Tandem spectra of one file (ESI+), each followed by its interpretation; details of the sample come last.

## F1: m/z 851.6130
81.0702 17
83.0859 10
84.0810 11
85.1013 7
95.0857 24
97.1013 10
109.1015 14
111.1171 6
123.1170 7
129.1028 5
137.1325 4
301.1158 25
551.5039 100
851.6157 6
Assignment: Tentatively CCCCCCCCCCCCCCCCC(=O)OCC(COP(=O)(O)OCC(O)COC(=O)C(N)CCCCN)OC(=O)CCCCCCCCCCCCCC or a related isomer (C44H87N2O11P, [M+H]+). Elutes at 5.6 min.
Ranked candidates for C44H87N2O11P [M+H]+: 0.29 CCC(C)CCCCCCCCCCCCC(=O)OCC(COP(=O)(O)OCC(O)COC(=O)C(N)CCCCN)OC(=O)CCCCCCCCCCC(C)CC; 0.17 CCCCCCCCCCCCCCCC(=O)OCC(COP(=O)(O)OCC(O)COC(=O)C(N)CCCCN)OC(=O)CCCCCCCCCCCCCCC; 0.13 CCCCCCCCCCCCCCCCC(=O)OCC(COP(=O)(O)OCC(O)COC(=O)C(N)CCCCN)OC(=O)CCCCCCCCCCCCCC; 0.41 other
Peak formulas, by exact mass: 81.0702 C6H9+; 83.0859 C6H11+; 84.0810 C5H10N+; 85.1013 C6H13+; 95.0857 C7H11+; 97.1013 C7H13+; 109.1015 C8H13+; 111.1171 C8H15+; 123.1170 C9H15+; 129.1028 C6H13N2O+; 137.1325 C10H17+; 551.5039 C35H67O4+; 851.6157 C44H88N2O11P+ precursor

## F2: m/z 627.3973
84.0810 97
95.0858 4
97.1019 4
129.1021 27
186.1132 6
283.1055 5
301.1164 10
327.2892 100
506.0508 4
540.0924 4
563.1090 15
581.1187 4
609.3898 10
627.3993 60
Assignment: Tentative formulas, best first: C29H60N2O10P+ 0.27; C31H55N4O9+ 0.23. By mass alone: 84.0810 C5H10N+. Elutes at 5.6 min.

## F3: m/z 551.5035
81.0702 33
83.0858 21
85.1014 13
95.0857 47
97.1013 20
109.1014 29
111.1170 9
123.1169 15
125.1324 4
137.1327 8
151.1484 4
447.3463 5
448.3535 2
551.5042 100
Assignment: Ion formula probably C35H67O4+. Elutes at 5.6 min.
Peak formulas, by exact mass: 81.0702 C6H9+; 83.0858 C6H11+; 85.1014 C6H13+; 95.0857 C7H11+; 97.1013 C7H13+; 109.1014 C8H13+; 111.1170 C8H15+; 123.1169 C9H15+; 125.1324 C9H17+; 137.1327 C10H17+; 151.1484 C11H19+; 551.5042 C35H67O4+ precursor

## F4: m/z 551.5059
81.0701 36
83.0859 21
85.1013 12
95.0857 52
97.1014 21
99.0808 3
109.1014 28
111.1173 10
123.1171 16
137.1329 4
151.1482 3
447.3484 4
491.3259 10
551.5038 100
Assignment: Ion formula probably C35H67O4+. Elutes at 5.7 min.
Peak formulas, by exact mass: 81.0701 C6H9+; 83.0859 C6H11+; 85.1013 C6H13+; 95.0857 C7H11+; 97.1014 C7H13+; 99.0808 C6H11O+; 109.1014 C8H13+; 111.1173 C8H15+; 123.1171 C9H15+; 137.1329 C10H17+; 151.1482 C11H19+; 551.5038 C35H67O4+ precursor

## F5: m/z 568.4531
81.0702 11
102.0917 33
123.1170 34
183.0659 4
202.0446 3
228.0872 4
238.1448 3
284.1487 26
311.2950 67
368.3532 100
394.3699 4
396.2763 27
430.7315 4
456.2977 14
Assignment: By mass alone: 123.1170 C9H15+, 102.0917 C5H12NO+, 81.0702 C6H9+. Elutes at 5.8 min.

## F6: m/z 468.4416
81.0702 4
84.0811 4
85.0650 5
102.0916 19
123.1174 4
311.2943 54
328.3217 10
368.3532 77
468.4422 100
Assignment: Likely CCCCCCCCCCCCCCCCCC(=O)OCCN1C(C)(C)CC(O)CC1(C)C or a close isomer (C29H57NO3, [M+H]+). Elutes at 5.8 min.
Ranked candidates for C29H57NO3 [M+H]+: 0.71 CCCCCCCCCCCCCCCCCC(=O)OCCN1C(C)(C)CC(O)CC1(C)C; 0.29 other
Peak formulas, by exact mass: 81.0702 C6H9+; 84.0811 C5H10N+; 85.0650 C5H9O+; 102.0916 C5H12NO+; 123.1174 C9H15+; 311.2943 C20H39O2+; 328.3217 C20H42NO2+; 368.3532 C23H46NO2+; 468.4422 C29H58NO3+ precursor

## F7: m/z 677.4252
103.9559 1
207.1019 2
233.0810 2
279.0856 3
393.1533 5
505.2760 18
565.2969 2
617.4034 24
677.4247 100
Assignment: Tentative formulas, best first: C31H66O13P+ 0.48; C36H62NaO10+ 0.30. Precursor loses C2H4O2 to 617.4034. Elutes at 5.9 min.

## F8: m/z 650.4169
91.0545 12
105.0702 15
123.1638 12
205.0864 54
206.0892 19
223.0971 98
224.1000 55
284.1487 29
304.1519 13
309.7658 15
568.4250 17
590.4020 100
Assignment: By mass alone: 105.0702 C8H9+, 91.0545 C7H7+. Elutes at 5.9 min.

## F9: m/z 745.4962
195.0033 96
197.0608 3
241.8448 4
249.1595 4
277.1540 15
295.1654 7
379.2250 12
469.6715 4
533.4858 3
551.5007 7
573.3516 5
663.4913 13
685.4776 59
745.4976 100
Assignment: Ion formula probably C38H75NaO10P+. Elutes at 5.9 min.
Peak formulas, by exact mass: 195.0033 C3H9NaO6P+; 277.1540 C11H27NaO4P+; 551.5007 C33H68NaO4+; 573.3516 C28H55NaO8P+; 685.4776 C36H71NaO8P+ loss of C2H4O2; 745.4976 C38H75NaO10P+ precursor

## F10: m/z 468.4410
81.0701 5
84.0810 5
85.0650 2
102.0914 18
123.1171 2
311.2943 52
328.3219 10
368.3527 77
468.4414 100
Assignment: Likely CCCCCCCCCCCCCCCCCC(=O)OCCN1C(C)(C)CC(O)CC1(C)C or a close isomer (C29H57NO3, [M+H]+). Elutes at 5.9 min.
Ranked candidates for C29H57NO3 [M+H]+: 0.71 CCCCCCCCCCCCCCCCCC(=O)OCCN1C(C)(C)CC(O)CC1(C)C; 0.29 other
Peak formulas, by exact mass: 81.0701 C6H9+; 84.0810 C5H10N+; 102.0914 C5H12NO+; 311.2943 C20H39O2+; 328.3219 C20H42NO2+; 368.3527 C23H46NO2+; 468.4414 C29H58NO3+ precursor

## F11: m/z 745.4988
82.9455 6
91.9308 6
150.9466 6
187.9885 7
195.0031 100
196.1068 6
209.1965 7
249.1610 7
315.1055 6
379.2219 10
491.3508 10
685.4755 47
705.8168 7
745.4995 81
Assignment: Ion formula probably C38H75NaO10P+. Elutes at 6.0 min.
Peak formulas, by exact mass: 195.0031 C3H9NaO6P+; 379.2219 C16H37NaO6P+; 491.3508 C26H52O6P+; 745.4995 C38H75NaO10P+ precursor

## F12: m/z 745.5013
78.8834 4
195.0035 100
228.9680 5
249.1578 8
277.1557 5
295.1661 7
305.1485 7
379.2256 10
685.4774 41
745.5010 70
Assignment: Ion formula probably C38H75NaO10P+. Elutes at 6.0 min.
Peak formulas, by exact mass: 195.0035 C3H9NaO6P+; 305.1485 C12H27NaO5P+; 685.4774 C36H71NaO8P+ loss of C2H4O2; 745.5010 C38H75NaO10P+ precursor

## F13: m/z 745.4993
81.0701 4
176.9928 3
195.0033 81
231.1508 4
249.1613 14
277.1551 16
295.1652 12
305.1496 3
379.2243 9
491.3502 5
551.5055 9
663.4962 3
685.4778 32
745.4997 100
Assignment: Ion formula probably C38H75NaO10P+. Elutes at 6.0 min.
Peak formulas, by exact mass: 81.0701 C6H9+; 176.9928 C3H7NaO5P+; 195.0033 C3H9NaO6P+; 277.1551 C11H27NaO4P+; 551.5055 C35H67O4+; 685.4778 C36H71NaO8P+ loss of C2H4O2; 745.4997 C38H75NaO10P+ precursor

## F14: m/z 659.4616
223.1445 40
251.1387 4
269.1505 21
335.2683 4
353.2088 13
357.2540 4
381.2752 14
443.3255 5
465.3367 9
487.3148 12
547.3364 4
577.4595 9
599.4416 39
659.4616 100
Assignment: C36H64N2NaO7+; most likely C36H64N2O7 as [M+Na]+. No structure assigned. Elutes at 6.0 min.
Peak formulas, by exact mass: 223.1445 C12H19N2O2+; 251.1387 C13H19N2O3+; 357.2540 C22H33N2O2+; 465.3367 C29H46NaO3+; 487.3148 C26H44N2NaO5+; 547.3364 C28H48N2NaO7+; 577.4595 C34H61N2O5+ loss of C2H3NaO2; 599.4416 C34H60N2NaO5+ loss of C2H4O2; 659.4616 C36H64N2NaO7+ precursor

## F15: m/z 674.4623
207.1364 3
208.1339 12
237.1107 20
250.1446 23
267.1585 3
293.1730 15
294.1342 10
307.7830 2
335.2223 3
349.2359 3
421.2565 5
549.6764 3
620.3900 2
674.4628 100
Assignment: Tentative formulas, best first: C37H65NNaO8+ 0.20. Elutes at 6.1 min.

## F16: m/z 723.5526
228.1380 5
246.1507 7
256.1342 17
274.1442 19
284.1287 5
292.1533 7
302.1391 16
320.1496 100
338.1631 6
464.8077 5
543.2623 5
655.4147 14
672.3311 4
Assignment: Tentative formulas, best first: C41H75N2O8+ 0.47. Elutes at 6.2 min.

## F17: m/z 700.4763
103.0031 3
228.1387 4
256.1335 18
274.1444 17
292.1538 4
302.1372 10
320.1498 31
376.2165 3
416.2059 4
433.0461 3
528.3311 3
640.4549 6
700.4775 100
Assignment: Tentative formulas, best first: C34H71NO11P+ 0.37; C39H67NNaO8+ 0.10. Precursor loses C2H4O2 to 640.4549. By mass alone: 103.0031 C3H3O4+. Elutes at 6.2 min.

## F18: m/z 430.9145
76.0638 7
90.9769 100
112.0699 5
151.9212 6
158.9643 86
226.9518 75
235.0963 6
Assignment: Probably not a sample metabolite as such: salt cluster ion, C6H6O12Na7+. Elutes at 6.4 min.

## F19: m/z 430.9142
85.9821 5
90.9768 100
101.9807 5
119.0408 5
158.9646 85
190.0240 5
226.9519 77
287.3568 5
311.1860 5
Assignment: Probably not a sample metabolite as such: salt cluster ion, C6H6O12Na7+. Elutes at 6.4 min.

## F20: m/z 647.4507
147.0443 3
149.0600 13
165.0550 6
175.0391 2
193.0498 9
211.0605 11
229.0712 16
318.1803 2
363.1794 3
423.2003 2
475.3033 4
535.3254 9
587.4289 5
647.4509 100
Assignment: C36H64NaO8+; most likely C36H64O8 as [M+Na]+. No structure assigned. Elutes at 6.5 min.
Peak formulas, by exact mass: 147.0443 C9H7O2+; 149.0600 C9H9O2+; 165.0550 C9H9O3+; 175.0391 C10H7O3+; 193.0498 C10H9O4+; 211.0605 C10H11O5+; 229.0712 C10H13O6+; 318.1803 C17H27NaO4+•; 363.1794 C18H28NaO6+; 423.2003 C20H32NaO8+; 475.3033 C26H44NaO6+; 535.3254 C28H48NaO8+; 587.4289 C34H60NaO6+ loss of C2H4O2; 647.4509 C36H64NaO8+ precursor

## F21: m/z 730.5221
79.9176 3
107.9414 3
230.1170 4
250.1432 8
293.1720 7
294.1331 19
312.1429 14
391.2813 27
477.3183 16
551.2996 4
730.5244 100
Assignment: Tentative formulas, best first: C41H73NNaO8+ 0.11. Elutes at 6.5 min.

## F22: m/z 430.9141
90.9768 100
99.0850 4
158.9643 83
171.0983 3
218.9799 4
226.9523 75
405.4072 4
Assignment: Probably not a sample metabolite as such: salt cluster ion, C6H6O12Na7+. Elutes at 6.5 min.

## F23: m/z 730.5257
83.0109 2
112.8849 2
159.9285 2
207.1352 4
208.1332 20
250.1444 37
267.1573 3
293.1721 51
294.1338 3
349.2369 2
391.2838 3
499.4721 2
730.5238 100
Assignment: Tentative formulas, best first: C41H73NNaO8+ 0.08. Elutes at 6.6 min.

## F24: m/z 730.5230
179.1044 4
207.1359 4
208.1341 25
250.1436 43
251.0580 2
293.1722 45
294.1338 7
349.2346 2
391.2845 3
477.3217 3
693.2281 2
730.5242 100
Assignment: Tentative formulas, best first: C41H73NNaO8+ 0.28. Elutes at 6.6 min.

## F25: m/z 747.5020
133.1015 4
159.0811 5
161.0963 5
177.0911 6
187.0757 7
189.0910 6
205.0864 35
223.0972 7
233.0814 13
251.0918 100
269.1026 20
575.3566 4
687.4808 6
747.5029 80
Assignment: Tentative formulas, best first: C43H71O10+ 0.08. Elutes at 6.6 min.

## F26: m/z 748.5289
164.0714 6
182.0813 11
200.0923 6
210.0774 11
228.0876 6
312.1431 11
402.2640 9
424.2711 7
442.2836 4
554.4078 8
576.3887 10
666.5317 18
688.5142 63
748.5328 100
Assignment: Tentative formulas, best first: C43H75NO7P+ 0.78; C41H76NNaO7P+ 0.10. If right, neutral C43H74NO7P, [M+H]+. If C43H75NO7P+: fragments: 210.0774 C10H12NO4+, 200.0923 C9H14NO4+, 182.0813 C9H12NO3+, 164.0714 C9H10NO2+. Elutes at 6.7 min.

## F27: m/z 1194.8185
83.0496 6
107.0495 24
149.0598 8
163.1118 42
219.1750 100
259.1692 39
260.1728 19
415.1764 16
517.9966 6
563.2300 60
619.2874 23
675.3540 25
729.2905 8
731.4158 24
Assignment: By mass alone: 107.0495 C7H7O+, 83.0496 C5H7O+. Elutes at 6.8 min.

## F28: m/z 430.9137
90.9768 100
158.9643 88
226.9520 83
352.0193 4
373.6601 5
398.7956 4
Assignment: Probably not a sample metabolite as such: salt cluster ion, C6H6O12Na7+. Elutes at 6.8 min.

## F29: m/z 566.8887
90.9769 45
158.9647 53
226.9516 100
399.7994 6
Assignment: Reads as inorganic or metal-containing ion. Elutes at 6.8 min.

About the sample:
Source: Bacillus subtilis
Instrument: Q Exactive
Genotype: surfactin (srf) cluster knockout
Dataset: IIN - Bacillus subtilis delta-SRF
Keywords: Metabolomics, Surfactine, Bacillus subtilis, Ion Identity Networking
